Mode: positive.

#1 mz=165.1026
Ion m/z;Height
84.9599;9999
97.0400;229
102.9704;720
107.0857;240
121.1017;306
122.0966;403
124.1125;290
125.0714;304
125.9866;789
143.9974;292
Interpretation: Ion formula C9H13N2O+; adduct and structure open. A better scan would help confirm this. Much of the strong signal is not assigned to this ion. Elutes at 3.1 min.

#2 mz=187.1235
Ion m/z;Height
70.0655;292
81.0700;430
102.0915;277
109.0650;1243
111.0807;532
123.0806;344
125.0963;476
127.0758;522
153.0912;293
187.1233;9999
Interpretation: Best ion formula, uncertain: C12H15N2+. This ion alone may not settle the call. Elutes at 3.1 min.

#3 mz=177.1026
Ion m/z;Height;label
91.0544;5341;C7H7+ (C3H6N2O lost)
98.0603;3713;C5H8NO+ (C5H5N lost)
109.0765;3152;C6H9N2+ (C4H4O lost)
122.0969;3181;C8H12N+ (C2HNO lost)
134.0970;9999;C9H12N+ (HNCO lost)
136.1125;6777;
137.0716;4360;C7H9N2O+ (C3H4 lost)
137.0965;9438;C9H13O+ (CN2 lost)
137.1077;4245;
162.0911;7431;
Interpretation: Best ion formula, uncertain: C10H13N2O+. Elutes at 3.1 min.

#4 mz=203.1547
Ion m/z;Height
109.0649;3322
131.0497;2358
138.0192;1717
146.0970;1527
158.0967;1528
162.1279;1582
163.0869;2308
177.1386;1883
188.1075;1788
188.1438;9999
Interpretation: Best ion formula, uncertain: C13H19N2+. A better scan would help confirm this. Elutes at 3.2 min.

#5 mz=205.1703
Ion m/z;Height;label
70.0654;470;C4H8N+
91.0544;1089;C7H7+
109.0653;552;
146.0969;483;C10H12N+ (C3H9N lost)
160.1123;520;C11H14N+ (C2H7N lost)
162.1277;491;C11H16N+ (C2H5N lost)
187.0862;792;
188.1073;867;
188.1438;1802;C13H18N+ (NH3 lost)
205.1703;9999;C13H21N2+ (precursor)
Interpretation: Best ion formula, uncertain: C13H21N2+. Elutes at 3.2 min.

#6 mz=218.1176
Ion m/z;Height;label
85.0762;7067;
98.0604;2153;C5H8NO+
124.0759;3781;C7H10NO+ (C6H6O lost)
147.0444;3829;C9H7O2+ (C4H9N lost)
158.0967;1550;C11H12N+ (C2H4O2 lost)
176.1075;2379;C11H14NO+ (C2H2O lost)
186.0915;1930;C12H12NO+ (CH4O lost)
200.1055;2406;
200.1436;1639;
218.1184;9999;C13H16NO2+ (precursor)
Interpretation: Ion C13H16NO2+, likely [M+H]+ of C13H15NO2; structure open. Elutes at 3.2 min.

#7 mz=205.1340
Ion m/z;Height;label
109.0650;1069;C7H9O+ (C5H8N2 lost)
120.0813;398;C8H10N+ (C4H7NO lost)
160.1120;868;C11H14N+ (CH3NO lost)
169.0865;591;
172.0760;1024;
177.1389;695;C11H17N2+ (CO lost)
187.0872;398;
188.1077;776;C12H14NO+ (NH3 lost)
188.1438;1493;
205.1343;9999;C12H17N2O+ (precursor)
Interpretation: Best ion formula, uncertain: C12H17N2O+. Elutes at 3.3 min.

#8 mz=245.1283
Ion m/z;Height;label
70.0655;892;C4H8N+
109.0652;1586;C7H9O+
123.0805;824;C8H11O+
158.0967;9999;C11H12N+ (C3H5NO2 lost)
169.0860;3962;
199.0868;3049;C12H11N2O+ (C2H6O lost)
200.1076;4008;C13H14NO+ (CH3NO lost)
203.1183;887;C12H15N2O+ (C2H2O lost)
227.0821;3789;
245.1263;1583;C14H17N2O2+ (precursor)
Interpretation: Best ion formula, uncertain: C14H17N2O2+. This ion alone may not settle the call. Elutes at 3.3 min.

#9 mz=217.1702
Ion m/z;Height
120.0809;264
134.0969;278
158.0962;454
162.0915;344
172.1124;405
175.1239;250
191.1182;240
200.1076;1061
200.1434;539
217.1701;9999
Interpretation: Ion C14H21N2+, likely [M+H]+ of C14H20N2; structure open. Elutes at 3.3 min.

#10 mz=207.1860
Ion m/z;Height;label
84.9598;711;
134.0966;371;C9H12N+ (C4H11N lost)
148.1126;347;C10H14N+ (C3H9N lost)
164.1436;653;C11H18N+ (C2H5N lost)
179.1547;429;C11H19N2+ (C2H4 lost)
180.1017;467;
189.1030;387;
190.1232;659;
190.1594;2285;C13H20N+ (NH3 lost)
207.1859;9999;C13H23N2+ (precursor)
Interpretation: Ion C13H23N2+, likely [M+H]+ of C13H22N2; structure open. Elutes at 3.3 min.

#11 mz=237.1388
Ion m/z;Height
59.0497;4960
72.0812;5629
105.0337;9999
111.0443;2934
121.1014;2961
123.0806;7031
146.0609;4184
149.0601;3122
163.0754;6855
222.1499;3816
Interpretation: Low-mass fragments fit 121.1014 C9H13+, 72.0812 C4H10N+, 59.0497 C3H7O+. Elutes at 3.4 min.

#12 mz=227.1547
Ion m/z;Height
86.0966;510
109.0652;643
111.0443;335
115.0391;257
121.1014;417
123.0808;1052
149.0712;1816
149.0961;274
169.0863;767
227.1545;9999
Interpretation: Best ion formula, uncertain: C15H19N2+. A better scan would help confirm this. Elutes at 3.4 min.

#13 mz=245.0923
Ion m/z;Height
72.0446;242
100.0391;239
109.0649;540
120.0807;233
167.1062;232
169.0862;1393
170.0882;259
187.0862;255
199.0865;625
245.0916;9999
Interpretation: Ion formula C13H13N2O3+; adduct and structure open. Elutes at 3.4 min.

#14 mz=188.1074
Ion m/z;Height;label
72.0810;4387;C4H10N+
91.0542;5922;C7H7+ (C5H7NO lost)
110.0599;3935;C6H8NO+ (C6H6 lost)
120.0810;5161;C8H10N+ (C4H4O lost)
122.0605;5327;C7H8NO+ (C5H6 lost)
131.0857;9999;C10H11+ (C2H3NO lost)
148.1117;4672;
149.1075;3801;
172.0754;4177;C11H10NO+ (CH4 lost)
174.0907;3769;
Interpretation: Ion C12H14NO+, likely [M+H]+ of C12H13NO; structure open. Elutes at 3.5 min.

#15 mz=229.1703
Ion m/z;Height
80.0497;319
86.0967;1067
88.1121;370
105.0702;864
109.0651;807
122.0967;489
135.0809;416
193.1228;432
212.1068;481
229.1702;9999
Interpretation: Low-mass fragments fit 122.0967 C8H12N+, 105.0702 C8H9+, 80.0497 C5H6N+. Elutes at 3.6 min.

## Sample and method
Organism: Homo sapiens
Instrument: Q Exactive
Preparation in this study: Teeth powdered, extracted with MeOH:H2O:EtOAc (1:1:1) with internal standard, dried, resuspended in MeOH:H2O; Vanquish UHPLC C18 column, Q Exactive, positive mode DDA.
Treatment: hydrogen peroxide bleaching
Material: tooth crown (enamel and dentin)
Method: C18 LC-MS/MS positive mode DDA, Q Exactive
Study: phase 3 300 human teeth samples
Keywords: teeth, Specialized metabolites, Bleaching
